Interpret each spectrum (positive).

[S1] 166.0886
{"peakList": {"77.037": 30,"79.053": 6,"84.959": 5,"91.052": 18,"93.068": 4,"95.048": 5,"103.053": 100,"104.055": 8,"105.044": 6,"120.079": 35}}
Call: [M+H]+ of C9H11NO2; best candidate, uncertain: Phenylalanine, NC(Cc1ccccc1)C(=O)O. Confidence 0.67. Retention 0.5 min.
Candidates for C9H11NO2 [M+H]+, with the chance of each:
- 0.67 Phenylalanine, NC(Cc1ccccc1)C(=O)O
- 0.33 not listed
Fragment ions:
- 120.079 C8H10N+ loss of CH2O2
- 103.053 C8H7+ loss of CH5NO2
- 95.048 C6H7O+ loss of C3H5NO
- 93.068 C7H9+ loss of C2H3NO2
- 91.052 C7H7+ loss of C2H5NO2
- 79.053 C6H7+ loss of C3H5NO2
- 77.037 C6H5+ loss of C3H7NO2

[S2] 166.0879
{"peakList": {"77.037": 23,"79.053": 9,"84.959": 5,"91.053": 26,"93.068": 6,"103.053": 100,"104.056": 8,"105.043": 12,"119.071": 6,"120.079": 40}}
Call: [M+H]+ of C9H11NO2; best candidate, uncertain: Phenylalanine, NC(Cc1ccccc1)C(=O)O. Confidence 0.67. Retention 0.5 min.
Candidates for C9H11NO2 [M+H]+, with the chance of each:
- 0.67 Phenylalanine, NC(Cc1ccccc1)C(=O)O
- 0.33 not listed
Fragment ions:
- 120.079 C8H10N+ loss of CH2O2
- 103.053 C8H7+ loss of CH5NO2
- 91.053 C7H7+ loss of C2H5NO2
- 79.053 C6H7+ loss of C3H5NO2
- 77.037 C6H5+ loss of C3H7NO2

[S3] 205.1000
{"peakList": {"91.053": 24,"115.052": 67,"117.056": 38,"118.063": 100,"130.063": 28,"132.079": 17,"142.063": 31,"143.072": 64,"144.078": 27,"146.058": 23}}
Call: [M+H]+ of C11H12N2O2; best candidate, uncertain: Tryptophan, NC(Cc1c[nH]c2ccccc12)C(=O)O. Much of the strong signal is not assigned to this ion. Retention 1.0 min.

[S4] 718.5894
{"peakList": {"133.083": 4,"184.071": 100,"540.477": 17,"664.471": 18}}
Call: A weak lead: SM 34:2;O2, C39H77N2O6P, [M+NH4]+. Another ion of the same compound would help confirm this. Confidence 0.58. Retention 9.4 min.

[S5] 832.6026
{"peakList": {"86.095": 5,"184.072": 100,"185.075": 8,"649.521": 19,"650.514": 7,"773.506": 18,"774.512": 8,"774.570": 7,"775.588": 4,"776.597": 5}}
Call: A weak lead: PS 39:1, C45H86NO10P, [M+H]+. This scan alone may not settle the call. Confidence 0.57. Retention 9.5 min.
Fragment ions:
- 775.588 C43H84O9P+ loss of C2H3NO
- 774.570 C42H81NO9P+ loss of C3H6O
- 86.095 C5H12N+

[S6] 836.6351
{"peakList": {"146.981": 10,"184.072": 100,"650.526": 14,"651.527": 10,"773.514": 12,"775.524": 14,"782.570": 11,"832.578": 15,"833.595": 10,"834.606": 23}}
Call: A weak lead: PC O-40:7, C48H84NO7P, [M+NH4]+. What was isolated is the M+1 isotope of that ion. Confidence 0.63. Retention 10.2 min.

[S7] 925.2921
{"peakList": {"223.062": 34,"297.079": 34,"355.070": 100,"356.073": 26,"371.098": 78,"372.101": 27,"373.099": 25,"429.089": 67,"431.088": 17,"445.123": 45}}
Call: Likely siloxane background ion. Confidence 0.95. Retention 10.9 min.

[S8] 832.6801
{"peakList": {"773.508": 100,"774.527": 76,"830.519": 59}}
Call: Best ion formula, uncertain: C47H95NO8P+. This scan alone may not settle the call. Retention 11.8 min.

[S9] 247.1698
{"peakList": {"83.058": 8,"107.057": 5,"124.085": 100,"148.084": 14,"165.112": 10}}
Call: Best ion formula, uncertain: C12H19N6+. Confidence 0.74. Retention 12.1 min.
Fragment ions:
- 165.112 C8H13N4+ loss of C4H6N2
- 124.085 C6H10N3+ loss of C6H9N3

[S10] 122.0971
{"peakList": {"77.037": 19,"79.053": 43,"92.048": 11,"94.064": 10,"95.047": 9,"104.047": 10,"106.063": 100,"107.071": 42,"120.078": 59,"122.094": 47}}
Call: Likely formula C8H11N ([M+H]+, ion C8H12N+). Confidence 0.89. Retention 12.1 min.
Candidates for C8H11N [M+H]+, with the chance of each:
- 0.21 2,4,6-Trimethylpyridine, Cc1cc(C)nc(C)c1
- 0.04 3,5-Xylidine, Cc1cc(C)cc(N)c1
- 0.03 2,3-Xylidine, Cc1cccc(N)c1C
- 0.03 2,4-Dimethylaniline, Cc1ccc(N)c(C)c1
- 0.69 not listed
Fragment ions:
- 106.063 C7H8N+ loss of CH4
- 94.064 C6H8N+ loss of C2H4
- 92.048 C6H6N+ loss of C2H6
- 79.053 C6H7+ loss of C2H5N
- 77.037 C6H5+ loss of C2H7N

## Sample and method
Source: Homo sapiens
Mass spectrometer: maXis
Study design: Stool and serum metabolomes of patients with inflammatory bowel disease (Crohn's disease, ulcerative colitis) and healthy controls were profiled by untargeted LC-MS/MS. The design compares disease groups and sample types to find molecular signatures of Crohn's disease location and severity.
Material: blood serum
Clinical group: inflammatory bowel disease
Dataset: IBD 200 Human Fecal and Serum Samples 020520
